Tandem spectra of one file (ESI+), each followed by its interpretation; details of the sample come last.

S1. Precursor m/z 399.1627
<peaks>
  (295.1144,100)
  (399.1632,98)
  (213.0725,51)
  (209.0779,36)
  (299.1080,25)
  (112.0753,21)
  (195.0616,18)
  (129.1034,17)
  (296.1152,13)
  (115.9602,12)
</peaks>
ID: No confident match or formula. RT 282 s.

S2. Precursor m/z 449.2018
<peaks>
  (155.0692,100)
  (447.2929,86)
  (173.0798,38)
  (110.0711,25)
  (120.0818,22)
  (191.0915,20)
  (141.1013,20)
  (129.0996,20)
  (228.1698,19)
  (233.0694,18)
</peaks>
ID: Not annotated. RT 276 s.

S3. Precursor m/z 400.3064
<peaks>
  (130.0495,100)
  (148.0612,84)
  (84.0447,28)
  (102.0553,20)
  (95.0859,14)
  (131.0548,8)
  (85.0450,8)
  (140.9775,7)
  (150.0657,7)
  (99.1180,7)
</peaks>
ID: [M+H]+ of C22H41NO5; a weak lead is 2-(heptadecanoylamino)pentanedioic acid, CCCCCCCCCCCCCCCCC(=O)NC(CCC(=O)O)C(=O)O or something close to it. The candidate was generated in silico. Class: Carboxylic acids and derivatives. (p = 0.57). RT 446 s.
Candidates for C22H41NO5 [M+H]+, with the chance of each: 2-(heptadecanoylamino)pentanedioic acid, CCCCCCCCCCCCCCCCC(=O)NC(CCC(=O)O)C(=O)O (in silico) 0.57; not listed 0.43
Assigned peaks: m/z 148.0612 C5H10NO4+; m/z 130.0495 C5H8NO3+; m/z 102.0553 C4H8NO2+; m/z 95.0859 C7H11+; m/z 84.0447 C4H6NO+

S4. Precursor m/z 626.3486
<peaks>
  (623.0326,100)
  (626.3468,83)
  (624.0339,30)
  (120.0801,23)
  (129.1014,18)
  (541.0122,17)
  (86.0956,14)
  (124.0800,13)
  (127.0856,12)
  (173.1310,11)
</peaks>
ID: By mass alone: 120.0801 C8H10N+, 86.0956 C5H12N+. RT 250 s.

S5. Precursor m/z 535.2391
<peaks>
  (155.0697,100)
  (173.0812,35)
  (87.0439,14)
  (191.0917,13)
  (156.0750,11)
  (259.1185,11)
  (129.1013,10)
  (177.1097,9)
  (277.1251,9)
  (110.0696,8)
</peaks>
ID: [M+H]+ of C24H38O13, probably CC(O)CC(=O)OC(C)CC(=O)OC(C)CC(=O)OC(C)CC(=O)OC(C)CC(=O)OC(C)CC(=O)O. Class: Carboxylic acids and derivatives. This ion alone may not settle the call. (p = 0.75). RT 300 s.
Assigned peaks: m/z 259.1185 C12H19O6+; m/z 191.0917 C8H15O5+; m/z 173.0812 C8H13O4+; m/z 155.0697 C8H11O3+; m/z 87.0439 C4H7O2+

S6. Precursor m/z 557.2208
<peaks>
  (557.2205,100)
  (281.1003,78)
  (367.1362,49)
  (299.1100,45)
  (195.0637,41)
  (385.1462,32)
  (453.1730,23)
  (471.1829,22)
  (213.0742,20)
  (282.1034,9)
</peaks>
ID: [M+Na]+ of C24H38O13, probably CC(O)CC(=O)OC(C)CC(=O)OC(C)CC(=O)OC(C)CC(=O)OC(C)CC(=O)OC(C)CC(=O)O. Class: Carboxylic acids and derivatives. (p = 0.79). RT 300 s.
Candidates for C24H38O13 [M+Na]+, with the chance of each: CC(O)CC(=O)OC(C)CC(=O)OC(C)CC(=O)OC(C)CC(=O)OC(C)CC(=O)OC(C)CC(=O)O 0.79; not listed 0.21
Assigned peaks: m/z 557.2205 C24H38NaO13+ (precursor); m/z 385.1462 C16H26NaO9+ (C8H12O4 lost); m/z 299.1100 C12H20NaO7+; m/z 195.0637 C8H12NaO4+

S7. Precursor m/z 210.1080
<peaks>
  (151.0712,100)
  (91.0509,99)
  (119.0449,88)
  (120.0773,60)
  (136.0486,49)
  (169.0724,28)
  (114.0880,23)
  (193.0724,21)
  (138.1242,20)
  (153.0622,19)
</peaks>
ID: Precursor loses C3H9NO2 to 119.0449. Ranked ion formulas (unconfirmed): C6H16N3O5+ (score 0.17, explains 54%). RT 146 s.

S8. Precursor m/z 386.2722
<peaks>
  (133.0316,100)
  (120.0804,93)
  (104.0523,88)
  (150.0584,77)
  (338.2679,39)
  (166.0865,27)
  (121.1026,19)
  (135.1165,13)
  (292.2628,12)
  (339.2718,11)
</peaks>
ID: Likely the lipid FA 16:1 amide of methionine (C21H39NO3S, [M+H]+). A better scan would help confirm this. (p = 0.70). RT 455 s.
Assigned peaks: m/z 338.2679 C20H36NO3+ (CH4S lost); m/z 292.2628 C19H34NO+ (C2H6O2S lost); m/z 166.0865 C9H12NO2+; m/z 150.0584 C5H12NO2S+; m/z 135.1165 C10H15+; m/z 133.0316 C5H9O2S+; m/z 120.0804 C8H10N+; m/z 104.0523 C4H10NS+

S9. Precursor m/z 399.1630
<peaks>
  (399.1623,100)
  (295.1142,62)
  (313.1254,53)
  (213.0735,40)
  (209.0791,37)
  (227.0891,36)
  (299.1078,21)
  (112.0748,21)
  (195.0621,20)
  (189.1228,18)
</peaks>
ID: Unassigned. RT 264 s.

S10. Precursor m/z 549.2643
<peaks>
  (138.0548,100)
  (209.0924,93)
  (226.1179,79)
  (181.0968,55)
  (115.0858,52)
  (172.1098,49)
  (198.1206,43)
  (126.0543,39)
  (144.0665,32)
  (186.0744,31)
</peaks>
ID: Tentative composition C25H37N6O8+. A better scan would help confirm this. (p = 0.72). RT 141 s.
Candidates for C25H36N6O8 [M+H]+, with the chance of each: NC(=O)CCC(NC(=O)C1CCCN1C(=O)C1CCCN1C(=O)C1CCC(=O)N1)C(=O)N1CCCC1C(=O)O (in silico) 0.14; not listed 0.86
Assigned peaks: m/z 226.1179 C10H16N3O3+; m/z 209.0924 C10H13N2O3+; m/z 186.0744 C6H10N4O3+•; m/z 181.0968 C9H13N2O2+; m/z 138.0548 C7H8NO2+; m/z 126.0543 C6H8NO2+; m/z 115.0858 C5H11N2O+

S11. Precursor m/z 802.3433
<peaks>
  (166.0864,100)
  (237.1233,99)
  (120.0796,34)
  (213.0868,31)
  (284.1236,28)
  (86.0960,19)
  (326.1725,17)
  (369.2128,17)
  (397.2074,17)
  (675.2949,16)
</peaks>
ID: By mass alone: 86.0960 C5H12N+. RT 239 s.

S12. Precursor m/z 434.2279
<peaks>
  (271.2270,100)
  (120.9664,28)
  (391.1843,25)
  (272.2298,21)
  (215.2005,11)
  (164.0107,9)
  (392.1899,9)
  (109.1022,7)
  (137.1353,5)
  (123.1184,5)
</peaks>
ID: Likely the lipid LPE 13:0 (C18H38NO7P, [M+Na]+). (p = 0.88). RT 329 s.
Assigned peaks: m/z 391.1843 C16H33NaO7P+ (C2H5N lost); m/z 271.2270 C16H31O3+ (C2H7NNaO4P lost); m/z 215.2005 C13H27O2+

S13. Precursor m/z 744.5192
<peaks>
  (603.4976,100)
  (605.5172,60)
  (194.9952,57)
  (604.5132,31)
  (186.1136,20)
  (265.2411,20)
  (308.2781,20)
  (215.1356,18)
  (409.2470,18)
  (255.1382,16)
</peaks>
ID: Tentative composition C40H75NO9P+. A better scan would help confirm this. RT 569 s.

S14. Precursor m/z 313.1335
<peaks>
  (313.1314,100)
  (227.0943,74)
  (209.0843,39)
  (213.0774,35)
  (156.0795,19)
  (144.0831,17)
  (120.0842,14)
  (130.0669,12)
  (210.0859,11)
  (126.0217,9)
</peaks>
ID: Unassigned. RT 231 s.

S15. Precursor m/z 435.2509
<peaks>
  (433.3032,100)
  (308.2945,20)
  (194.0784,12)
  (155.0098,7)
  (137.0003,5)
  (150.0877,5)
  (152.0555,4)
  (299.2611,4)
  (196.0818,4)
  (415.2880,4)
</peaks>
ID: Tentative composition C21H40O7P+. Much of the strong signal is not assigned to this ion. RT 375 s.

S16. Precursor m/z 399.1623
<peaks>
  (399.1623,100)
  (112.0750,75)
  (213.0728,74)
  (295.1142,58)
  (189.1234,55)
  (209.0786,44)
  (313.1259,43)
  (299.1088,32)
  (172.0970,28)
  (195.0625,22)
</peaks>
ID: By mass alone: 172.0970 C8H14NO3+. RT 263 s.

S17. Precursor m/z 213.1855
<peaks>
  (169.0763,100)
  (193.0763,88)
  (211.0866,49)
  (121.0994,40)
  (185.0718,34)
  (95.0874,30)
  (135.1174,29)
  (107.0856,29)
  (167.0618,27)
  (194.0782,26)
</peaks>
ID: Tentative composition C13H25O2+. Much of the strong signal is not assigned to this ion. RT 308 s.

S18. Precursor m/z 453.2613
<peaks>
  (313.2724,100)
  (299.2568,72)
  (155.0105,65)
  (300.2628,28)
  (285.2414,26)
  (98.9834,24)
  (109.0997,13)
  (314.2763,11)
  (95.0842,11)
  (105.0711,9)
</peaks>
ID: Tentative composition C21H42O8P+. Class: Glycerophospholipids. (p = 0.80). RT 395 s.
Assigned peaks: m/z 313.2724 C19H37O3+ (C2H5O5P lost); m/z 299.2568 C18H35O3+ (C3H7O5P lost); m/z 285.2414 C17H33O3+ (C4H9O5P lost); m/z 155.0105 C3H8O5P+; m/z 98.9834 H4O4P+

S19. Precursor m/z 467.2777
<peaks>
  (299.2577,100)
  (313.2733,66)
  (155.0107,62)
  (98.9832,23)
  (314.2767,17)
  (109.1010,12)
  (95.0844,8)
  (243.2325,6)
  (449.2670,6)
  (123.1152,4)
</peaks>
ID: Tentative composition C22H44O8P+. Class: Glycerophospholipids. (p = 0.76). RT 393 s.
Assigned peaks: m/z 449.2670 C22H42O7P+ (H2O lost); m/z 313.2733 C19H37O3+ (C3H7O5P lost); m/z 299.2577 C18H35O3+ (C4H9O5P lost); m/z 243.2325 C15H31O2+; m/z 155.0107 C3H8O5P+; m/z 109.1010 C8H13+; m/z 98.9832 H4O4P+

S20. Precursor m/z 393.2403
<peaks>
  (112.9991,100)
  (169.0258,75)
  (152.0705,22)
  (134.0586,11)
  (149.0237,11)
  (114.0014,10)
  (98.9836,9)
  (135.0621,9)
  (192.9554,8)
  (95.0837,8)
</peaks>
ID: Tentative composition C19H38O6P+. (p = 0.62). RT 403 s.
Candidates for C19H37O6P [M+H]+, with the chance of each: CPA(16:0/0:0), CCCCCCCCCCCCCCCC(=O)OCC1COP(=O)(O)O1 0.30; 13-oxotridecyl 2-diethoxyphosphorylacetate, CCOP(=O)(CC(=O)OCCCCCCCCCCCCC=O)OCC 0.04; not listed 0.66
Assigned peaks: m/z 169.0258 C4H10O5P+; m/z 149.0237 C8H5O3+; m/z 112.9991 CH6O4P+; m/z 98.9836 H4O4P+

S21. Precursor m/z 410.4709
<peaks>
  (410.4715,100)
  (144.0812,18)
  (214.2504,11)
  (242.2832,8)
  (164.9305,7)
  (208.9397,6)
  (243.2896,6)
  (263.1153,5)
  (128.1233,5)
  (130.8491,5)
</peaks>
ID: Tentative composition C28H60N+. A better scan would help confirm this. RT 529 s.

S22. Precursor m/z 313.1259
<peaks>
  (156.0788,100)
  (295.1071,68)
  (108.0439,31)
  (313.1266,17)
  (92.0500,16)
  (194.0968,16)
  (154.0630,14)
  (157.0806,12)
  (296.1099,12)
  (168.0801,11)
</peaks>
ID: By mass alone: 92.0500 C6H6N+. RT 242 s.

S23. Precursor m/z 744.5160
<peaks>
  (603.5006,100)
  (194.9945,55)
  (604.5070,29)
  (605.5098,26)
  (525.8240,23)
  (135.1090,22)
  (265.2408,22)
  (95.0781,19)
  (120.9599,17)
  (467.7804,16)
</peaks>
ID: Tentative composition C40H75NO9P+. RT 566 s.

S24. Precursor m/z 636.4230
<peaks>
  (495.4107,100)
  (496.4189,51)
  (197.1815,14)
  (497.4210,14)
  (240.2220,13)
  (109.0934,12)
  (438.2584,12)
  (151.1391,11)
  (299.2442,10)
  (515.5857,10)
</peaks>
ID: Tentative composition C32H63NO9P+. RT 556 s.

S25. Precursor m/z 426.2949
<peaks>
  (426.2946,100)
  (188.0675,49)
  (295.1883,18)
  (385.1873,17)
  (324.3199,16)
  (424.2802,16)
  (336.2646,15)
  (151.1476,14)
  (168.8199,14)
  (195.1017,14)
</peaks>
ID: By mass alone: 151.1476 C11H19+. RT 500 s.

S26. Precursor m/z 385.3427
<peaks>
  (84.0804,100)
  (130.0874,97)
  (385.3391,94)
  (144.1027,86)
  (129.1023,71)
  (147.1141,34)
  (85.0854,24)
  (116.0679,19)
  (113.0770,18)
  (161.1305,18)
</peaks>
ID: By mass alone: 144.1027 C7H14NO2+, 129.1023 C6H13N2O+, 84.0804 C5H10N+. RT 376 s.

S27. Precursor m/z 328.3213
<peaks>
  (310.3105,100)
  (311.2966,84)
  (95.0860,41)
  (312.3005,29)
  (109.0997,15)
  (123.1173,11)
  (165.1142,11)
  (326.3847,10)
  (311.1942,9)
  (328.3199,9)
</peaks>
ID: [M+H]+ of C20H41NO2; a weak lead is NAE 18:0, CCCCCCCCCCCCCCCCCC(=O)NCCO or something close to it. (p = 0.56). RT 490 s.
Candidates for C20H41NO2 [M+H]+, with the chance of each: NAE 18:0, CCCCCCCCCCCCCCCCCC(=O)NCCO 0.56; not listed 0.44
Assigned peaks: m/z 328.3199 C20H42NO2+ (precursor); m/z 310.3105 C20H40NO+ (H2O lost); m/z 123.1173 C9H15+; m/z 95.0860 C7H11+

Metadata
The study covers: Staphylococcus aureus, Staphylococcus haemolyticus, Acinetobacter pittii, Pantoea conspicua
MS platform: maXis
Preparation in this study: 50% MeOH extraction of bacterial isolates; C18 reversed-phase UHPLC, Bruker maXis Impact QTOF, positive mode LC-MS/MS, 5 uL injection.
Method: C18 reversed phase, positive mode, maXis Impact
Extract: 50% methanol
Material: bacterial isolate extract
Dataset: Metabolome vs Metagenome Project
MassIVE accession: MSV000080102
